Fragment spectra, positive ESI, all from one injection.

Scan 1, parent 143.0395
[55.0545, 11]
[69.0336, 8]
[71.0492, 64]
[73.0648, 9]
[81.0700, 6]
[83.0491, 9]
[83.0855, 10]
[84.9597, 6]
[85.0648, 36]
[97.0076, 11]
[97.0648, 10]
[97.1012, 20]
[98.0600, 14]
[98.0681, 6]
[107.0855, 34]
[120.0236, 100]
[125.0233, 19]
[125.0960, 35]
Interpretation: Low-mass fragments fit 98.0600 C5H8NO+, 97.0648 C6H9O+, 83.0491 C5H7O+, 81.0700 C6H9+, 71.0492 C4H7O+, 69.0336 C4H5O+. No formula scored well. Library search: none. It comes off at 58 s.

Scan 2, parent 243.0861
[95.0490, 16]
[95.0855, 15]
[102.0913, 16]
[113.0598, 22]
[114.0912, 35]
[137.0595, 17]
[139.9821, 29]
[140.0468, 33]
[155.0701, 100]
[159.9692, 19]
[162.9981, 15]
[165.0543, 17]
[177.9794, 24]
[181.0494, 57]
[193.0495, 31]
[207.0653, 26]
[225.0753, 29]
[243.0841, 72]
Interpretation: Precursor loses H2O to 225.0753, 2 H2O to 207.0653. Low-mass fragments fit 155.0701 C8H11O3+, 113.0598 C6H9O2+, 95.0855 C7H11+, 95.0490 C6H7O+. No formula scored well. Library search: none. It comes off at 59 s.

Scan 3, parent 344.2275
[87.0441, 100] [C4H7O2+]
[89.0596, 18] [C4H9O2+ (piece *CCOCCO)]
[105.0335, 61] [C7H5O+]
[106.0367, 11]
[131.0703, 9] [C6H11O3+]
[133.0857, 7] [C6H13O3+ (piece *CCOCCOCCO)]
[163.0752, 99] [C10H11O2+]
[164.0786, 32]
[175.0965, 51] [C8H15O4+]
[263.1487, 30] [C12H23O6+ loss of C2H11NO2]
[326.2180, 10] [C14H32NO7+ loss of H2O]
[327.2007, 4] [C14H31O8+ loss of NH3]
[344.2290, 4] [C14H34NO8+ (precursor)]
Interpretation: Likely heptaethylene glycol, OCCOCCOCCOCCOCCOCCOCCO (C14H30O8, [M+NH4]+). Estimated probability 0.75. It comes off at 59 s.
Chance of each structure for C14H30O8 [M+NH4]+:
  heptaethylene glycol, OCCOCCOCCOCCOCCOCCOCCO: 75%
  none of these: 25%

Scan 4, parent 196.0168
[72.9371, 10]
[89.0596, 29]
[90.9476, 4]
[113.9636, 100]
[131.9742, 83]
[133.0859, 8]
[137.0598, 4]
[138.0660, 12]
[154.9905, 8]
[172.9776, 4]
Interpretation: Likely iron adduct ion: FeC6H10N3O+. Estimated probability 0.73. It comes off at 60 s.

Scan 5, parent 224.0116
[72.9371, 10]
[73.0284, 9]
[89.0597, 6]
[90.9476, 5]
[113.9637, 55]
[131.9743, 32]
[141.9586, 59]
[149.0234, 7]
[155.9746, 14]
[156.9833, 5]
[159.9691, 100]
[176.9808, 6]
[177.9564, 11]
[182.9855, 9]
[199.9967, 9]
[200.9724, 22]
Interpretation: Likely iron adduct ion: FeC7H10N3O2+. Estimated probability 0.86. It comes off at 60 s.

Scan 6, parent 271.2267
[57.0702, 25] [C4H9+]
[69.0700, 39] [C5H9+]
[81.0699, 40] [C6H9+]
[83.0856, 26] [C6H11+]
[93.0701, 18] [C7H9+]
[95.0856, 52] [C7H11+]
[97.1012, 39] [C7H13+]
[99.0441, 21] [C5H7O2+]
[99.0805, 21] [C6H11O+]
[109.1012, 35] [C8H13+]
[121.1012, 21] [C9H13+]
[123.1167, 19] [C9H15+]
[211.1083, 24]
[217.1948, 20] [C16H25+ loss of 3 H2O]
[227.1756, 100]
[248.9007, 21]
[266.9104, 18]
[271.2247, 29] [C16H31O3+ (precursor)]
Interpretation: Likely formula C16H30O3 ([M+H]+, ion C16H31O3+). Estimated probability 0.84. It comes off at 61 s.

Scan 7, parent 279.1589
[57.0701, 12] [C4H9+]
[71.0856, 8] [C5H11+]
[81.0700, 8] [C6H9+]
[86.0600, 29]
[87.0441, 26] [C4H7O2+]
[89.0595, 10]
[95.0856, 9] [C7H11+]
[109.0647, 6] [C7H9O+]
[149.0233, 100] [C8H5O3+]
[167.0338, 11] [C8H7O4+]
[211.0753, 6]
[219.0568, 8]
[225.0915, 5]
[228.9132, 6]
[256.9075, 7]
Interpretation: Likely formula C16H22O4 ([M+H]+, ion C16H23O4+). Class: Benzene and substituted derivatives. Estimated probability 0.87. It comes off at 61 s.
Chance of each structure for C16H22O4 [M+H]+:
  Octyl hydrogen phthalate, CCCCCCCCOC(=O)c1ccccc1C(=O)O: 11%
  Diisobutyl phthalate, CC(C)COC(=O)c1ccccc1C(=O)OCC(C)C: 6%
  MEHP, CCCCC(CC)COC(=O)c1ccccc1C(=O)O: 6%
  Dibutyl phthalate, CCCCOC(=O)c1ccccc1C(=O)OCCCC: 5%
  none of these: 72%

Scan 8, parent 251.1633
[59.0494, 63] [C3H7O+]
[81.0699, 32] [C6H9+]
[83.0492, 24] [C5H7O+]
[93.0699, 25] [C7H9+]
[95.0857, 39] [C7H11+]
[99.0440, 26] [C5H7O2+]
[101.0598, 31] [C5H9O2+]
[109.0649, 33] [C7H9O+]
[130.0076, 38]
[130.9662, 47]
[148.0183, 98]
[148.9769, 100]
[209.0785, 49]
[228.9136, 33]
[233.0796, 33]
[233.1248, 65]
[233.1539, 26] [C15H21O2+ loss of H2O]
[251.1641, 49] [C15H23O3+ (precursor)]
Interpretation: Ion formula C15H23O3+; adduct and structure open. A better scan would help confirm this. Estimated probability 0.96. It comes off at 61 s.

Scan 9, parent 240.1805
[57.0700, 7] [C4H9+]
[67.0545, 7] [C5H7+]
[73.0284, 21] [C3H5O2+]
[81.0700, 9] [C6H9+]
[89.0597, 100] [C4H9O2+]
[95.0492, 7] [C6H7O+]
[95.0856, 9] [C7H11+]
[99.0441, 11] [C5H7O2+]
[105.0336, 10]
[109.1010, 8] [C8H13+]
[133.0859, 44]
[163.0751, 10]
[181.0494, 12]
[181.0852, 9]
[195.1227, 68] [C8H19O5+ loss of C2H7N]
[199.9960, 10]
[217.9601, 7]
[218.0070, 7]
Interpretation: Likely 3,6,9,12-Tetraoxatetradecan-1-ol, CCOCCOCCOCCOCCO (C10H22O5, [M+NH4]+). Estimated probability 0.71. It comes off at 62 s.
Chance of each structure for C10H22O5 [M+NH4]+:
  3,6,9,12-Tetraoxatetradecan-1-ol, CCOCCOCCOCCOCCO: 71%
  none of these: 29%

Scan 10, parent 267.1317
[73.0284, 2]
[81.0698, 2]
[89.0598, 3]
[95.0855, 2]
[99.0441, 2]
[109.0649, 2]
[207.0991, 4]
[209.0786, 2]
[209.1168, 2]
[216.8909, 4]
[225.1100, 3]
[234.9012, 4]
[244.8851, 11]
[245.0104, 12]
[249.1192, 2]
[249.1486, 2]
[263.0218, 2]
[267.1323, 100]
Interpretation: Low-mass fragments fit 109.0649 C7H9O+, 99.0441 C5H7O2+, 95.0855 C7H11+, 89.0598 C4H9O2+, 81.0698 C6H9+, 73.0284 C3H5O2+. Often a marker: 89.0598 (polyethylene glycol unit); isomers are possible. No formula scored well. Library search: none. It comes off at 62 s.

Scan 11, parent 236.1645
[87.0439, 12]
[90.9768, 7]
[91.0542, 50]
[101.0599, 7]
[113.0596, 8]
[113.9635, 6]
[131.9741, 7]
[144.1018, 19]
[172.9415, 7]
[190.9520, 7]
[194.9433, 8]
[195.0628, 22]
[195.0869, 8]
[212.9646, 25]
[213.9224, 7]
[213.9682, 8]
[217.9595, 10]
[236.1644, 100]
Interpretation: Ion formula C14H22NO2+; adduct and structure open. It comes off at 63 s.

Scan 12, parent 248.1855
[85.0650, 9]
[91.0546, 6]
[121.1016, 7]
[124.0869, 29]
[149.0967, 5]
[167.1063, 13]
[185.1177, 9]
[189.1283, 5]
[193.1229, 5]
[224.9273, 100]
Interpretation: Best ion formula, uncertain: C12H26NO4+. Much of the strong signal is not assigned to this ion. It comes off at 64 s.

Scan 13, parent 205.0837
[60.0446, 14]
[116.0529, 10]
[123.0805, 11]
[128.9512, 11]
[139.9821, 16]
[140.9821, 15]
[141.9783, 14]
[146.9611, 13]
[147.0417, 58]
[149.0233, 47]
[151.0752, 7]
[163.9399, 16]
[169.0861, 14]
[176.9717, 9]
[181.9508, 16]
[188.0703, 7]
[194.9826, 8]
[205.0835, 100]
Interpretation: Best ion formula, uncertain: C10H14NaO3+. A better scan would help confirm this. It comes off at 65 s.

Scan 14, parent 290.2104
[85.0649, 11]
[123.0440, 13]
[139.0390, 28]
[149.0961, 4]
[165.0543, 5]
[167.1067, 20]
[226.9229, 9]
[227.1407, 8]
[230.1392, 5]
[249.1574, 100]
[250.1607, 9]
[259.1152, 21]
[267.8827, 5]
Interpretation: Low-mass fragments fit 167.1067 C10H15O2+, 123.0440 C7H7O2+, 85.0649 C5H9O+. No formula scored well. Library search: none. It comes off at 66 s.

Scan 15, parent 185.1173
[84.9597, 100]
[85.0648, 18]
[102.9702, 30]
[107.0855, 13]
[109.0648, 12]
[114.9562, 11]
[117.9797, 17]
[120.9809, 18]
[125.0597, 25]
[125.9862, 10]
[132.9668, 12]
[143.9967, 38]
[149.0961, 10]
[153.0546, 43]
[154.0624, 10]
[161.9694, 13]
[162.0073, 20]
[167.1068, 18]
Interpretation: Likely formula C10H16O3 ([M+H]+, ion C10H17O3+). Much of the strong signal is not assigned to this ion. It comes off at 66 s.

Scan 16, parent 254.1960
[57.0701, 70] [C4H9+]
[69.0700, 49] [C5H9+]
[71.0854, 53] [C5H11+]
[81.0699, 88] [C6H9+]
[83.0852, 52] [C6H11+]
[85.0646, 39] [C5H9O+]
[87.0441, 75] [C4H7O2+]
[89.0597, 47] [C4H9O2+]
[93.0698, 41] [C7H9+]
[95.0490, 41] [C6H7O+]
[95.0855, 74] [C7H11+]
[97.1013, 70] [C7H13+]
[109.1011, 53] [C8H13+]
[121.1008, 50] [C9H13+]
[135.1165, 43] [C10H15+]
[151.0965, 66] [C6H15O4+]
[209.1375, 100] [C9H21O5+ loss of C2H7N]
[219.2112, 50]
Interpretation: Likely formula C11H24O5 ([M+NH4]+, ion C11H28NO5+). Estimated probability 0.74. It comes off at 67 s.

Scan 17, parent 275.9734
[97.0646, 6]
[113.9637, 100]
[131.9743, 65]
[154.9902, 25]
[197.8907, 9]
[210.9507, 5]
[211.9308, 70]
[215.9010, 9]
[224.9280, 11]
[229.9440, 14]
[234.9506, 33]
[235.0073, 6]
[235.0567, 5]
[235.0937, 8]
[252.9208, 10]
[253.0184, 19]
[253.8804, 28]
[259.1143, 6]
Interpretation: Likely inorganic or metal-containing ion. Estimated probability 0.80. It comes off at 67 s.

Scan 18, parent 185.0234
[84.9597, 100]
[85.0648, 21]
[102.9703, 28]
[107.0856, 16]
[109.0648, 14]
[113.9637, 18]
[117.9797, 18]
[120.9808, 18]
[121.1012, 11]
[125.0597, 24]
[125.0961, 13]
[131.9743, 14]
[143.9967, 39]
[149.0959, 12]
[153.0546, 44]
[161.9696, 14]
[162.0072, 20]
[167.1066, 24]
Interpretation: No formula scored well. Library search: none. It comes off at 69 s.

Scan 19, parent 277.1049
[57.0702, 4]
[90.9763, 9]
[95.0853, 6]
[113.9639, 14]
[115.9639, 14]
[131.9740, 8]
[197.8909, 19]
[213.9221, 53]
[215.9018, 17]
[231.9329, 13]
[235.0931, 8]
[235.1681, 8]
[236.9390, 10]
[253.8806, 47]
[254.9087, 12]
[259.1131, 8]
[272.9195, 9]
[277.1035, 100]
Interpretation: Precursor loses C2H2O to 235.0931. Low-mass fragments fit 95.0853 C7H11+, 57.0702 C4H9+. No formula scored well. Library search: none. It comes off at 69 s.

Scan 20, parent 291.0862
[85.0648, 4] [C5H9O+]
[123.0440, 45] [C7H7O2+]
[139.0390, 100] [C7H7O3+]
[140.0423, 5]
[147.0439, 16] [C9H7O2+]
[165.0547, 16] [C9H9O3+]
[167.1066, 6]
[207.0653, 10] [C11H11O4+ loss of C4H4O2]
[226.9228, 8]
[249.1573, 98]
[250.1606, 22]
[259.1153, 15]
[267.8832, 4]
[291.0886, 11] [C15H15O6+ (precursor)]
Interpretation: Likely formula C15H14O6 ([M+H]+, ion C15H15O6+). Estimated probability 0.90. It comes off at 69 s.
Chance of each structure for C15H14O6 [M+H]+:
  epicatechin, Oc1cc(O)c2c(c1)OC(c1ccc(O)c(O)c1)C(O)C2: 35%
  2-(2,3-dihydroxyphenyl)-3,4-dihydro-2H-chromene-3,5,7-triol, Oc1cc(O)c2c(c1)OC(c1cccc(O)c1O)C(O)C2: 6%
  none of these: 59%

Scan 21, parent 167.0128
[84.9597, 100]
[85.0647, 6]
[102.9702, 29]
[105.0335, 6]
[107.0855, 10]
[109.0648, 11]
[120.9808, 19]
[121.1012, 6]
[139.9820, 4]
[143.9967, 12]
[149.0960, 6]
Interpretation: Likely inorganic or metal-containing ion. Estimated probability 0.80. It comes off at 70 s.

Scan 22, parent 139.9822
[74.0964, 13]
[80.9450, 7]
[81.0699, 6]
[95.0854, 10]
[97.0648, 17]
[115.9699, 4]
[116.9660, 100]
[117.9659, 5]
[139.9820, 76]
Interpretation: No formula scored well. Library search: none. It comes off at 70 s.

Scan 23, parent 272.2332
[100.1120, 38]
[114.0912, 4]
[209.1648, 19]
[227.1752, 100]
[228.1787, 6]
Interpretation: Precursor loses C2H7N to 227.1752. Candidate ion formulas, none certain: C14H30N3O2+, score 0.79. The first would be C14H29N3O2 as [M+H]+. If C14H30N3O2+: peaks explained: 227.1752 C12H23N2O2+, 209.1648 C12H21N2O+, 114.0912 C6H12NO+, 100.1120 C6H14N+. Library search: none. It comes off at 71 s.

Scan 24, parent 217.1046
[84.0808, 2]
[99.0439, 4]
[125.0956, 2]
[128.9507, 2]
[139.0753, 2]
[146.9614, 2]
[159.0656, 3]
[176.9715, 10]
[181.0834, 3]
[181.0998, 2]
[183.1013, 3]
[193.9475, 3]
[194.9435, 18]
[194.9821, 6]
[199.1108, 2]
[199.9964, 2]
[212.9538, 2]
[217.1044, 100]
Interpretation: Precursor loses 2 H2O to 181.0834. Low-mass fragments fit 159.0656 C7H11O4+, 125.0956 C8H13O+, 84.0808 C5H10N+. No formula scored well. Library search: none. It comes off at 71 s.

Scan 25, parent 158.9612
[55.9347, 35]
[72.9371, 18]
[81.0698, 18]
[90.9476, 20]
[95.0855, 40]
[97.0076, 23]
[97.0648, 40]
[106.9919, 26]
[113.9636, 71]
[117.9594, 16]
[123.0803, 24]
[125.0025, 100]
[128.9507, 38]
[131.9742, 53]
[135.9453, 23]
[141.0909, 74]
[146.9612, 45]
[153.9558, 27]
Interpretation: Likely iron adduct ion: FeC3H5NO3+. Estimated probability 0.97. It comes off at 72 s.

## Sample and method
Instrument: Q Exactive
This injection: run type: pooled QC; method: C18 positive ESI Q Exactive Plus
Study: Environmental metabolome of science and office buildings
Keywords: built environment
Repository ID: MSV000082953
